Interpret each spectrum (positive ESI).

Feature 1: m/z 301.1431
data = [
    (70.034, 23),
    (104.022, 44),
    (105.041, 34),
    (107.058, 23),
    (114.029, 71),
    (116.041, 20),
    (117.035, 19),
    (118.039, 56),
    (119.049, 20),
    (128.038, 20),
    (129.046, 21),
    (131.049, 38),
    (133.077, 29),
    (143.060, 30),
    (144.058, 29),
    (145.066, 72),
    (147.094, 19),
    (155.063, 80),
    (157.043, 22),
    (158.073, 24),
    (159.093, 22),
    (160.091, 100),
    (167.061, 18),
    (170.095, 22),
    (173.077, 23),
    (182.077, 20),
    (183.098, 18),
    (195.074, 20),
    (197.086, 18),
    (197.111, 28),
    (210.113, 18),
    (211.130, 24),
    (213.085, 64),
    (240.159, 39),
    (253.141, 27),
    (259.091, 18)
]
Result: Best ion formula, uncertain: C18H21O4+. Possibly formed in the source. Some main peaks are unassigned, so the spectrum may be mixed. RT = 238 s

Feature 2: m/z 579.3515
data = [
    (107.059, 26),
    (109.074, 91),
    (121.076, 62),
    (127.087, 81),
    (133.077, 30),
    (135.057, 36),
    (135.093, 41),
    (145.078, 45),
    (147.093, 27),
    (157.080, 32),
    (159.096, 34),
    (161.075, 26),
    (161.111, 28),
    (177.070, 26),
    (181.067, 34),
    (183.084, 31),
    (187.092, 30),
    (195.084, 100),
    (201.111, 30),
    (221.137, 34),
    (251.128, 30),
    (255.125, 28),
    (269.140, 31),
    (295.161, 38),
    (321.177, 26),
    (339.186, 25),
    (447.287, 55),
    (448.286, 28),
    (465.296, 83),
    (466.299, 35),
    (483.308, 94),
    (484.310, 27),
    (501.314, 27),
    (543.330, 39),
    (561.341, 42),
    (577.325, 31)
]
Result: Mass differences fit H2O to 561.341, 2 H2O to 543.330. Fragments with one fitting formula: 127.087 C6H11N2O+, 121.076 C7H9N2+. No formula scored well. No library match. RT = 231 s

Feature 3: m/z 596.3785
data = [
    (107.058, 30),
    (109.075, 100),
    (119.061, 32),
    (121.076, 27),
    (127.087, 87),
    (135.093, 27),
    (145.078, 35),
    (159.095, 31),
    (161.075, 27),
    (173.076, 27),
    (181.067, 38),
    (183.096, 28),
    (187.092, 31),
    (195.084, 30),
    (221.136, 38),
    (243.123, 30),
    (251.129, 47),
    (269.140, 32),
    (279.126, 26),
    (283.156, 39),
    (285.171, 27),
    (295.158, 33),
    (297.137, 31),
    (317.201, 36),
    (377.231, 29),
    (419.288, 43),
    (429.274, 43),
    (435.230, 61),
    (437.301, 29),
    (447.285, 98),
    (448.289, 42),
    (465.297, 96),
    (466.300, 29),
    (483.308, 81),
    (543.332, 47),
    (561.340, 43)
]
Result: Mass differences fit H2O + NH3 to 561.340. Fragments with one fitting formula: 127.087 C6H11N2O+, 121.076 C7H9N2+. No formula scored well. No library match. RT = 231 s

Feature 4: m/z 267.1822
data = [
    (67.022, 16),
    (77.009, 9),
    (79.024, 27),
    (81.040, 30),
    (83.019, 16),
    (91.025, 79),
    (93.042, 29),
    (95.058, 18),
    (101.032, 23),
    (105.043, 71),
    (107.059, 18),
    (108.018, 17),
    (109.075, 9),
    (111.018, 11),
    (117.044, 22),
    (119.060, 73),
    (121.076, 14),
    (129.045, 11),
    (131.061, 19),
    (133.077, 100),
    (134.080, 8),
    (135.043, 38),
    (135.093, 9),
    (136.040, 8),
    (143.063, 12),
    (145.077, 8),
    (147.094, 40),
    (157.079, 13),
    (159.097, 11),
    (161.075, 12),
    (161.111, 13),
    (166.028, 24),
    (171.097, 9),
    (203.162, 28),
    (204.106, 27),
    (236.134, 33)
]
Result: Fragments with one fitting formula: 121.076 C7H9N2+, 119.060 C7H7N2+, 111.018 C4H3N2O2+. No formula scored well. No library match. RT = 229 s

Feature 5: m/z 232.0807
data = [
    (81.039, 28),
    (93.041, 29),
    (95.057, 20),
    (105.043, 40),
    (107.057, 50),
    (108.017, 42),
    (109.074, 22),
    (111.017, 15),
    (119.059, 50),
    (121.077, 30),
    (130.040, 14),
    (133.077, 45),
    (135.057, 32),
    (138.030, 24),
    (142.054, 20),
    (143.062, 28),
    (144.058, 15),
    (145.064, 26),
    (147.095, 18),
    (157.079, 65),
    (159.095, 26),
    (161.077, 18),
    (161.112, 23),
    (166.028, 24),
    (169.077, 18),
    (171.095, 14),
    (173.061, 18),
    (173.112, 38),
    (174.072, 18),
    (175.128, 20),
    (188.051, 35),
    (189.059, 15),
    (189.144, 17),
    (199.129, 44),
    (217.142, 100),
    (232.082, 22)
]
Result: No formula scored well. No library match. RT = 245 s

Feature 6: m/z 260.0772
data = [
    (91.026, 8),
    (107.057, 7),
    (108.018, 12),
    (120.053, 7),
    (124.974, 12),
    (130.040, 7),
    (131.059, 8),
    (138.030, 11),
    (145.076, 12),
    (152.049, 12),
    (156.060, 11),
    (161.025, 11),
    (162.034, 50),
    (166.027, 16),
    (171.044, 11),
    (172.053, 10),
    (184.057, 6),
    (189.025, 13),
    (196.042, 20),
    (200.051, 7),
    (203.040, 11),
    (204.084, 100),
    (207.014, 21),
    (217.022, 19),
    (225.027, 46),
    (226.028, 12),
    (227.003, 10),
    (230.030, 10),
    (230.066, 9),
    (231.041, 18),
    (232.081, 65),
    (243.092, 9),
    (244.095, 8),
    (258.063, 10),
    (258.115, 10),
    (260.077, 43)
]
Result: Mass differences fit CO to 232.081. Fragments with one fitting formula: 108.018 C4H2N3O+. No formula scored well. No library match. RT = 243 s

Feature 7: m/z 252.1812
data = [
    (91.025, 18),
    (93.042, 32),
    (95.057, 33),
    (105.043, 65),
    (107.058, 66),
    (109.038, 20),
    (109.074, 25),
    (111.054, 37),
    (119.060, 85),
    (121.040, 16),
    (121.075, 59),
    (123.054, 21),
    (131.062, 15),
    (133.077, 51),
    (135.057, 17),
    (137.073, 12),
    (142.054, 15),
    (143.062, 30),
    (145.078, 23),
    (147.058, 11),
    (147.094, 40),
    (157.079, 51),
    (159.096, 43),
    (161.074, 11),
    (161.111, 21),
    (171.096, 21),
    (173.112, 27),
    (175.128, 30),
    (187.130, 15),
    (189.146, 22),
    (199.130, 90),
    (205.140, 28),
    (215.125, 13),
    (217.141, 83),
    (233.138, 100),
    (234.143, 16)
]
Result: Fragments with one fitting formula: 121.075 C7H9N2+, 119.060 C7H7N2+. No formula scored well. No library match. RT = 246 s

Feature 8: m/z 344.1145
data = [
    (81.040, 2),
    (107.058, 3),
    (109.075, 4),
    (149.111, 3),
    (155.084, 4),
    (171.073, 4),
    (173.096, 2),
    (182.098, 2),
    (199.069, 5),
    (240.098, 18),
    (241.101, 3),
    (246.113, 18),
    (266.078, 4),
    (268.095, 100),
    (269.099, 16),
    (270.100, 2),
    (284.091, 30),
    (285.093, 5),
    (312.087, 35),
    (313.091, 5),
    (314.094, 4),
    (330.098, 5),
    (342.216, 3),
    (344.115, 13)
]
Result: Mass differences fit CH4O to 312.087, C2H4O2 to 284.091. Fragments: 330.098 C17H16NO6+, 312.087 C17H14NO5+, 284.091 C16H14NO4+, 246.113 C14H16NO3+. Best ion formula, uncertain: C18H18NO6+. RT = 229 s

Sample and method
Organism listed for the study: Several mushrooms species
MS platform: impact HD
Study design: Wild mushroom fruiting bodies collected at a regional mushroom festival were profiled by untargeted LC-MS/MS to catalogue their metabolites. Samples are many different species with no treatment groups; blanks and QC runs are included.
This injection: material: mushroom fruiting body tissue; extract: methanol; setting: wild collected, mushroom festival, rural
Project: Mount Pisgah Mushrooms 2019 Samples
